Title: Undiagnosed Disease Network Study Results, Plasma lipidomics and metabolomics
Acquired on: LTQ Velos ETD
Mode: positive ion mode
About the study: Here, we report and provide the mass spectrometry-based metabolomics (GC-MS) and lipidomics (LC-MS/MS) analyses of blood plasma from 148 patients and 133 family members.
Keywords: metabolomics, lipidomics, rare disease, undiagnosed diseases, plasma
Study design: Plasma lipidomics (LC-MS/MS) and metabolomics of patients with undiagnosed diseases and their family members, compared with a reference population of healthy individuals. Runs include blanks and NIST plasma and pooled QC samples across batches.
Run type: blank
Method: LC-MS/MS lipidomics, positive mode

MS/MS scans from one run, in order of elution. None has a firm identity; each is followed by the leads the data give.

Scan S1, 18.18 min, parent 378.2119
97.0645  69 "C6H9O+";
99.0438  100 "C5H7O2+";
101.0594  39 "C5H9O2+";
113.0598  35 "C6H9O2+";
115.0754  48 "C6H11O2+";
141.0911  30 "C8H13O2+";
142.0985  30;
181.1475  23;
276.0066  23;
360.1917  23
Annotation: Best ion formula, uncertain: C17H32NO8+. This spectrum alone may not be enough to confirm it. Estimated probability 0.66.

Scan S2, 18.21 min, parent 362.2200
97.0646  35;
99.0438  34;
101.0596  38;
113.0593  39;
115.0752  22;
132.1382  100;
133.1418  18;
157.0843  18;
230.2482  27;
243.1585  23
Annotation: Low-mass fragments fit 132.1382 C7H18NO+, 115.0752 C6H11O2+, 113.0593 C6H9O2+, 101.0596 C5H9O2+, 99.0438 C5H7O2+, 97.0646 C6H9O+.

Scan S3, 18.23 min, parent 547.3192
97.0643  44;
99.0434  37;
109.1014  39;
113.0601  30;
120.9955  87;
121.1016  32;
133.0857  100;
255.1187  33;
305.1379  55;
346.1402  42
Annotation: Low-mass fragments fit 133.0857 C6H13O3+, 121.1016 C9H13+, 113.0601 C6H9O2+, 109.1014 C8H13+.

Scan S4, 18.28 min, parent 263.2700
104.9921  7;
132.1384  100 "C7H18NO+";
146.1542  3;
245.1534  3
Annotation: Best ion formula, uncertain: C14H35N2O2+. Estimated probability 0.74.

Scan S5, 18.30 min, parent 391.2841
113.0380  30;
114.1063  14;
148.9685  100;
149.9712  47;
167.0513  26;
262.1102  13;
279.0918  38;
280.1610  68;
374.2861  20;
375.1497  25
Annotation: Best ion formula, uncertain: C24H39O4+. Much of the strong signal is not assigned to this ion.

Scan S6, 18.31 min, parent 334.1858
91.0537  18 "C7H7+";
97.0645  41 "C6H9O+";
99.0440  30 "C5H7O2+";
101.0598  27 "C5H9O2+";
113.0596  21 "C6H9O2+";
115.0753  24 "C6H11O2+";
169.0858  18 "C9H13O3+";
215.1281  100 "C11H19O4+";
241.2724  34;
334.1896  70 "C15H28NO7+ precursor"
Annotation: Best ion formula, uncertain: C15H28NO7+. This spectrum alone may not be enough to confirm it. Estimated probability 0.82.

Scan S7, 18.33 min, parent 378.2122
97.0645  74 "C6H9O+";
99.0437  100 "C5H7O2+";
101.0596  53 "C5H9O2+";
113.0596  33 "C6H9O2+";
115.0753  40 "C6H11O2+";
123.0802  56 "C8H11O+";
131.0700  32 "C6H11O3+";
141.0903  48 "C8H13O2+";
142.0990  49;
360.1117  32
Annotation: Best ion formula, uncertain: C17H32NO8+. This spectrum alone may not be enough to confirm it. Estimated probability 0.70.

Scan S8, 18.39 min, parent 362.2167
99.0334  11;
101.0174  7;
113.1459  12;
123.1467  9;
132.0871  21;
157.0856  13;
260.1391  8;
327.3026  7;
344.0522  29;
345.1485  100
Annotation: Ion formula C17H32NO7+; adduct and structure open. This scan alone may not settle the call. Much of the strong signal is not assigned to this ion.

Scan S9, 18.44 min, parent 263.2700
104.9922  7;
132.1383  100 "C7H18NO+";
146.1542  2;
245.1530  3
Annotation: Best ion formula, uncertain: C14H35N2O2+. Estimated probability 0.74.

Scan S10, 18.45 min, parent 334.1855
91.0534  16 "C7H7+";
97.0647  33 "C6H9O+";
99.0439  33 "C5H7O2+";
101.0594  22 "C5H9O2+";
113.0588  16 "C6H9O2+";
115.0752  25 "C6H11O2+";
123.0807  15 "C8H11O+";
131.0700  16 "C6H11O3+";
215.1281  100 "C11H19O4+";
241.2730  38
Annotation: Best ion formula, uncertain: C15H28NO7+. This spectrum alone may not be enough to confirm it. Estimated probability 0.80.

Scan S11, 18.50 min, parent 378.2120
97.0646  100 "C6H9O+";
99.0438  95 "C5H7O2+";
101.0596  41 "C5H9O2+";
113.0595  62 "C6H9O2+";
115.0750  32 "C6H11O2+";
123.0803  56 "C8H11O+";
141.0909  48 "C8H13O2+";
142.0994  43;
144.0625  26;
360.1941  28
Annotation: Best ion formula, uncertain: C17H32NO8+. This spectrum alone may not be enough to confirm it. Estimated probability 0.61.

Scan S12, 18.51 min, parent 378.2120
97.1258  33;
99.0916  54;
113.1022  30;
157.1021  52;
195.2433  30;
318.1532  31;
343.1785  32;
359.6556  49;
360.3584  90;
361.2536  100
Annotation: Low-mass fragments fit 99.0916 C5H11N2+.

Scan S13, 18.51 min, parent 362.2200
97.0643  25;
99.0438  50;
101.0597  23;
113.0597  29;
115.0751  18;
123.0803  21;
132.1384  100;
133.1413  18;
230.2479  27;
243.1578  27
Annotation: Low-mass fragments fit 132.1384 C7H18NO+, 123.0803 C8H11O+, 115.0751 C6H11O2+, 113.0597 C6H9O2+, 101.0597 C5H9O2+, 99.0438 C5H7O2+.

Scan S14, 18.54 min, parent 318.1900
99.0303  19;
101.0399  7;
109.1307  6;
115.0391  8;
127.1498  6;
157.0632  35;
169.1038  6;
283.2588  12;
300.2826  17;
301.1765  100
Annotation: Ion formula C15H28NO6+; adduct and structure open. This scan alone may not settle the call. Much of the strong signal is not assigned to this ion.

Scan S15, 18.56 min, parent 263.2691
104.9922  6;
132.1383  100 "C7H18NO+";
245.1535  2
Annotation: Best ion formula, uncertain: C14H35N2O2+. Estimated probability 0.74.

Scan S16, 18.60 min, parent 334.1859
97.0648  37 "C6H9O+";
99.0439  41 "C5H7O2+";
101.0595  23 "C5H9O2+";
109.0648  21 "C7H9O+";
113.0599  23 "C6H9O2+";
115.0751  36 "C6H11O2+";
119.0859  19 "C9H11+";
123.0804  24 "C8H11O+";
215.1281  100 "C11H19O4+";
241.2714  33
Annotation: Best ion formula, uncertain: C15H28NO7+. This spectrum alone may not be enough to confirm it. Estimated probability 0.82.

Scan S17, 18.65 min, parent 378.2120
97.0649  38 "C6H9O+";
99.0438  100 "C5H7O2+";
111.0805  24 "C7H11O+";
113.0594  36 "C6H9O2+";
115.0750  30 "C6H11O2+";
123.0805  24 "C8H11O+";
131.0711  35 "C6H11O3+";
141.0906  48 "C8H13O2+";
142.0994  30;
360.2662  31
Annotation: Best ion formula, uncertain: C17H32NO8+. This spectrum alone may not be enough to confirm it. Estimated probability 0.71.

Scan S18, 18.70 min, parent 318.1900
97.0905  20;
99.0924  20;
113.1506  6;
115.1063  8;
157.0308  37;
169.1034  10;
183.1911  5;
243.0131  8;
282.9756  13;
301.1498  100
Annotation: Ion formula C15H28NO6+; adduct and structure open. This scan alone may not settle the call.

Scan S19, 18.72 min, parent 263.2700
104.9921  7;
132.1383  100 "C7H18NO+";
146.1539  2;
245.1538  2
Annotation: Best ion formula, uncertain: C14H35N2O2+. Estimated probability 0.74.

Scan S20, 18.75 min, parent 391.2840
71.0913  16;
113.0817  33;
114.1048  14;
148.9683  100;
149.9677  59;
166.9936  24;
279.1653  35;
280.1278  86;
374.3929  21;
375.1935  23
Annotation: Best ion formula, uncertain: C24H39O4+. Much of the strong signal is not assigned to this ion.

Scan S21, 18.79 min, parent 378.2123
97.0643  65 "C6H9O+";
99.0439  100 "C5H7O2+";
101.0597  39 "C5H9O2+";
111.0807  32 "C7H11O+";
113.0600  32 "C6H9O2+";
115.0756  41 "C6H11O2+";
131.0702  37 "C6H11O3+";
141.0911  43 "C8H13O2+";
142.0990  39;
360.1062  29
Annotation: Best ion formula, uncertain: C17H32NO8+. This spectrum alone may not be enough to confirm it. Estimated probability 0.71.

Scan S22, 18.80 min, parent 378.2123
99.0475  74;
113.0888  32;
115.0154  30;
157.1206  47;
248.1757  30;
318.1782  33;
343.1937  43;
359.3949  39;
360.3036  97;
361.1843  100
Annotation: No confident match or formula.

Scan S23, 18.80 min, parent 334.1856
91.0540  21 "C7H7+";
97.0647  35 "C6H9O+";
99.0440  34 "C5H7O2+";
101.0596  20 "C5H9O2+";
113.0597  24 "C6H9O2+";
115.0751  27 "C6H11O2+";
123.0805  21 "C8H11O+";
131.0707  15 "C6H11O3+";
215.1275  100 "C11H19O4+";
241.2717  33
Annotation: Best ion formula, uncertain: C15H28NO7+. This spectrum alone may not be enough to confirm it. Estimated probability 0.82.

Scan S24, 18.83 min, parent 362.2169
99.0667  16;
111.1167  9 "C8H15+";
113.0832  9;
132.0757  17;
157.1487  9;
260.1714  9;
302.2527  11;
327.2602  9;
344.4048  46;
345.1915  100 "C17H29O7+ (NH3 lost)"
Annotation: Ion C17H32NO7+, likely [M+NH4]+ of C17H28O7; structure open. This scan alone may not settle the call. Estimated probability 0.75.

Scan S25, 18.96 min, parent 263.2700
104.9921  7;
132.1383  100 "C7H18NO+";
146.1539  2;
245.1537  2
Annotation: Best ion formula, uncertain: C14H35N2O2+. Estimated probability 0.74.

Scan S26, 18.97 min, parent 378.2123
97.0648  75 "C6H9O+";
99.0441  100 "C5H7O2+";
101.0590  20 "C5H9O2+";
113.0594  41 "C6H9O2+";
115.0750  48 "C6H11O2+";
123.0799  37 "C8H11O+";
142.0977  26;
163.2017  19;
257.9974  27;
276.0092  22
Annotation: Best ion formula, uncertain: C17H32NO8+. This spectrum alone may not be enough to confirm it. Estimated probability 0.69.

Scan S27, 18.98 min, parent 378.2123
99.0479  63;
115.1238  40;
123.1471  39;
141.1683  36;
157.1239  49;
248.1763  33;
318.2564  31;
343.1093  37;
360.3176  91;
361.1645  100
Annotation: No annotation.

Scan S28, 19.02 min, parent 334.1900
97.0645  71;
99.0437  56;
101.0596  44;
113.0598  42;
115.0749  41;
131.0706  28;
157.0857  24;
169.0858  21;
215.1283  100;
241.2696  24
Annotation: Low-mass fragments fit 157.0857 C8H13O3+, 131.0706 C6H11O3+, 115.0749 C6H11O2+, 113.0598 C6H9O2+, 101.0596 C5H9O2+, 99.0437 C5H7O2+, 97.0645 C6H9O+.

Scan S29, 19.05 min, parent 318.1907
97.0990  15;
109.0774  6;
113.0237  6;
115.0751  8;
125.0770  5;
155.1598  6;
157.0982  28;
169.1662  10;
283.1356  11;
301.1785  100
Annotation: Ion formula C15H28NO6+; adduct and structure open. This scan alone may not settle the call. Much of the strong signal is not assigned to this ion.

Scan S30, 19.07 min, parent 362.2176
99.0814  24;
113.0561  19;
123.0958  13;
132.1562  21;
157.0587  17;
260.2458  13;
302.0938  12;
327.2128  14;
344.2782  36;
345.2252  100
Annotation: Ion formula C17H32NO7+; adduct and structure open. This scan alone may not settle the call. Much of the strong signal is not assigned to this ion.
